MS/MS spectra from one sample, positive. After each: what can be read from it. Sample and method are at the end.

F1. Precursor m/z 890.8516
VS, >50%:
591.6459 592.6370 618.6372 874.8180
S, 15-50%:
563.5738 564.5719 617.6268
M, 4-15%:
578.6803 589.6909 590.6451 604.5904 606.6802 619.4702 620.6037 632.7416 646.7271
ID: Ion formula probably C57H112NO5+. Estimated probability 0.80. Elutes at 72.9 min.
Annotated peaks: m/z 874.8180 C56H108NO5+ (loss of CH4); m/z 592.6370 C40H82NO+; m/z 591.6459 C41H83O+; m/z 564.5719 C37H74NO2+; m/z 563.5738 C38H75O2+

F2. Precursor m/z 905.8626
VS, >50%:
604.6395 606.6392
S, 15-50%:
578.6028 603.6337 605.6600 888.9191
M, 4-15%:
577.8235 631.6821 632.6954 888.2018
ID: Ion formula probably C57H113N2O5+. Another ion of the same compound would help confirm this. Estimated probability 0.58. Elutes at 73.0 min.
Annotated peaks: m/z 605.6600 C42H85O+; m/z 604.6395 C41H82NO+

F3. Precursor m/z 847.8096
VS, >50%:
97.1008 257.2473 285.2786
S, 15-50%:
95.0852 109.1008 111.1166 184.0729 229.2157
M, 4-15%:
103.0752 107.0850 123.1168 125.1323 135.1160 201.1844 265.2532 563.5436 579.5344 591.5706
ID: Ion formula probably C55H107O5+. Elutes at 73.0 min.
Annotated peaks: m/z 591.5706 C39H75O3+; m/z 579.5344 C37H71O4+; m/z 285.2786 C18H37O2+; m/z 265.2532 C18H33O+; m/z 257.2473 C16H33O2+; m/z 229.2157 C14H29O2+; m/z 201.1844 C12H25O2+; m/z 184.0729 C9H12O4+•; m/z 135.1160 C10H15+; m/z 125.1323 C9H17+; m/z 123.1168 C9H15+; m/z 111.1166 C8H15+; m/z 109.1008 C8H13+; m/z 107.0850 C8H11+; m/z 103.0752 C5H11O2+; m/z 97.1008 C7H13+; m/z 95.0852 C7H11+

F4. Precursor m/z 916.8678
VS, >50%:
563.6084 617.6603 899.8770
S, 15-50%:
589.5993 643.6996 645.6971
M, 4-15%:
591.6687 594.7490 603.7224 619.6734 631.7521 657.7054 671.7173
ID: Ion formula probably C59H114NO5+. Elutes at 73.0 min.

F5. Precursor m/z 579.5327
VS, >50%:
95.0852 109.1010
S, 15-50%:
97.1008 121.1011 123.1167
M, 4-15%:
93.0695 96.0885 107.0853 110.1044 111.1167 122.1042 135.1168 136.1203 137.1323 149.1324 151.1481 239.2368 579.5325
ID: Ion formula probably C37H71O4+. Elutes at 73.0 min.
Annotated peaks: m/z 579.5325 C37H71O4+ (precursor); m/z 239.2368 C16H31O+; m/z 151.1481 C11H19+; m/z 149.1324 C11H17+; m/z 137.1323 C10H17+; m/z 135.1168 C10H15+; m/z 123.1167 C9H15+; m/z 121.1011 C9H13+; m/z 111.1167 C8H15+; m/z 109.1010 C8H13+; m/z 107.0853 C8H11+; m/z 97.1008 C7H13+; m/z 95.0852 C7H11+; m/z 93.0695 C7H9+

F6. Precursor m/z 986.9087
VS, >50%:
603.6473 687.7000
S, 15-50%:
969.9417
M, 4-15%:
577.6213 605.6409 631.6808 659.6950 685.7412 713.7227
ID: Likely formula C63H116O6 ([M+NH4]+, ion C63H120NO6+). Class: Glycerolipids. Estimated probability 0.83. Elutes at 73.1 min.
Annotated peaks: m/z 687.7000 C47H91O2+

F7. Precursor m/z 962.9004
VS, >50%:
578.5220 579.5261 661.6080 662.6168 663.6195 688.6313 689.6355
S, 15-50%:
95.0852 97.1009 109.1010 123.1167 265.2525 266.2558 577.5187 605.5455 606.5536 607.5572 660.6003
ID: Ion formula probably C61H118NO6+. The selected precursor is its M+2 isotope peak. Elutes at 73.1 min.

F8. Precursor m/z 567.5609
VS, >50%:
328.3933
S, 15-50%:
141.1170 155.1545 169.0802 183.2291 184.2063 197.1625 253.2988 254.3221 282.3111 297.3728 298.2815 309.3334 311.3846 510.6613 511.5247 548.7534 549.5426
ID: Ion formula probably C39H71N2+. A better scan would help confirm this. Elutes at 73.1 min.

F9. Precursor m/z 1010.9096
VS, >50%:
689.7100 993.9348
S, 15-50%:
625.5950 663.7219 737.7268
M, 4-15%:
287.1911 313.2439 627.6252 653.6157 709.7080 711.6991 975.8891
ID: Composition C65H120NO6+; not identified further. A better scan would help confirm this. Elutes at 73.1 min.

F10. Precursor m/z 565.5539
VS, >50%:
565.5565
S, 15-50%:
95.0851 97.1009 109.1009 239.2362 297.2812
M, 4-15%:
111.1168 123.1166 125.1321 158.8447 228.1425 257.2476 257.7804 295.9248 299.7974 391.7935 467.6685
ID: Tentative formulas, best first: C37H73O3+, score 0.75. If right, neutral C37H72O3, [M+H]+. Under C37H73O3+: fragment formulas: 257.2476 C16H33O2+, 239.2362 C16H31O+, 125.1321 C9H17+, 123.1166 C9H15+, 111.1168 C8H15+, 109.1009 C8H13+, 97.1009 C7H13+, 95.0851 C7H11+. Elutes at 73.1 min.

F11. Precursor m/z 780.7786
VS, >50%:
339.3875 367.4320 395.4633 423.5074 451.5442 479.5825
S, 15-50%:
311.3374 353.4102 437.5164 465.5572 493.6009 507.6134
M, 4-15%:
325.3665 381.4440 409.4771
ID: Ion formula probably C50H102NO4+. A better scan would help confirm this. Elutes at 73.1 min.

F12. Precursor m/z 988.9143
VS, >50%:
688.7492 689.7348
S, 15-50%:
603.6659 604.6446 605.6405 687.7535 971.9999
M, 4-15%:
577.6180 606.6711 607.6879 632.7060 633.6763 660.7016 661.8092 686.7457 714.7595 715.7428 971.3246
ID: Ion formula probably C63H120NO6+. The selected precursor is its M+2 isotope peak. Elutes at 73.2 min.

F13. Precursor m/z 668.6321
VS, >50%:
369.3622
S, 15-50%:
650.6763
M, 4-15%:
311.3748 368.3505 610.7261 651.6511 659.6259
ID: Composition C45H82NO2+; not identified further. A better scan would help confirm this. Elutes at 73.2 min.

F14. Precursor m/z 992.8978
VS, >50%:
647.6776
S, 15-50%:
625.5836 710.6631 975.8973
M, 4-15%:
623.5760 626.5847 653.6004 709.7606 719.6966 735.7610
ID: Ion formula probably C65H118NO5+. A better scan would help confirm this. Elutes at 73.2 min.

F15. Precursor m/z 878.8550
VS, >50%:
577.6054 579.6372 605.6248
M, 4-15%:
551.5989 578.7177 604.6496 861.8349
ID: Ion formula probably C56H112NO5+. A better scan would help confirm this. Elutes at 73.2 min.

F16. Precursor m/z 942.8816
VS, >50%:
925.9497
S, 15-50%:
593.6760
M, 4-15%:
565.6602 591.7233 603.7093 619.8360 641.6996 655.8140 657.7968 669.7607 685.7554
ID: Ion formula probably C61H116NO5+. A better scan would help confirm this. Much of the strong signal is not assigned to this ion. Elutes at 73.3 min.

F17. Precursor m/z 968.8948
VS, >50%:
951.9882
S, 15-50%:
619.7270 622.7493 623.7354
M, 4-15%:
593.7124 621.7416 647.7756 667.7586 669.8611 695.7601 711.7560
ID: Ion formula probably C63H118NO5+. A better scan would help confirm this. Elutes at 73.3 min.

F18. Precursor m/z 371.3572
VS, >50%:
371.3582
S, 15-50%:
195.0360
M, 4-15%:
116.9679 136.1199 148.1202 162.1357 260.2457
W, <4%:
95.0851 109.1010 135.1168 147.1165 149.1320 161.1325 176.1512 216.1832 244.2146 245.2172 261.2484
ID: Small ions: 161.1325 C12H17+, 149.1320 C11H17+, 147.1165 C11H15+, 135.1168 C10H15+, 109.1010 C8H13+, 95.0851 C7H11+. Elutes at 73.4 min.

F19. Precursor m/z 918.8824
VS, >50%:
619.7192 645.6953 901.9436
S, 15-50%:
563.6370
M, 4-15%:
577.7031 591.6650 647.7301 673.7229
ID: Ion formula probably C59H116NO5+. A better scan would help confirm this. Elutes at 73.4 min.

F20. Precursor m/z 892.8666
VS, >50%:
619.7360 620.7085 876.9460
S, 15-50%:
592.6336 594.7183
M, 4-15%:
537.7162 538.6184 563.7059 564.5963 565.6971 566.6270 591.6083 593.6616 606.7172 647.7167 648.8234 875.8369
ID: Ion formula probably C57H114NO5+. Elutes at 73.5 min.

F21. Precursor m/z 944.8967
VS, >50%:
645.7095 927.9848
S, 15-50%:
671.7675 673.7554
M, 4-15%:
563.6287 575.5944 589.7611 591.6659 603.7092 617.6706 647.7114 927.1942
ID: Ion formula probably C61H118NO5+. A better scan would help confirm this. Elutes at 73.5 min.

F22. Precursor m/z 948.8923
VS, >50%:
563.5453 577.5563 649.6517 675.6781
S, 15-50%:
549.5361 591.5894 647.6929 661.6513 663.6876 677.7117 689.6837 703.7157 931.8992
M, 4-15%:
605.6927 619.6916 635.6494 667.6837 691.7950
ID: Ion formula probably C60H118NO6+. Elutes at 73.5 min.

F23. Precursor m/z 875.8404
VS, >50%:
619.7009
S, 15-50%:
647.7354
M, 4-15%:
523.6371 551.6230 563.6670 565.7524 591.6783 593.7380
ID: Composition C57H111O5+; not identified further. A better scan would help confirm this. Elutes at 73.6 min.

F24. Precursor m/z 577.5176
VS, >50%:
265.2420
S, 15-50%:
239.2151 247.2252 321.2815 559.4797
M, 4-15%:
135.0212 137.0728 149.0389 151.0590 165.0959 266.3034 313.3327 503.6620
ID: Composition C37H69O4+; not identified further. A better scan would help confirm this. Much of the strong signal is not assigned to this ion. Elutes at 73.6 min.

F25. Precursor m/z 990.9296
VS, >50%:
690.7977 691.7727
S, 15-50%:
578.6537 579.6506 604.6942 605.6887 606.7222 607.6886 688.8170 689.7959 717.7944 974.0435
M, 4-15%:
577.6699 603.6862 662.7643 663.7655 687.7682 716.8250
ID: Ion formula probably C63H122NO6+. The selected precursor is its M+2 isotope peak. Elutes at 73.6 min.

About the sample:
Species: Homo sapiens
Mass spectrometer: LTQ Orbitrap Velos
Run details: treatment: MERS-CoV expressing RFP infection; time: 12 hours; method: lipidomics, positive mode; material: Calu-3 2B4 cells
Project: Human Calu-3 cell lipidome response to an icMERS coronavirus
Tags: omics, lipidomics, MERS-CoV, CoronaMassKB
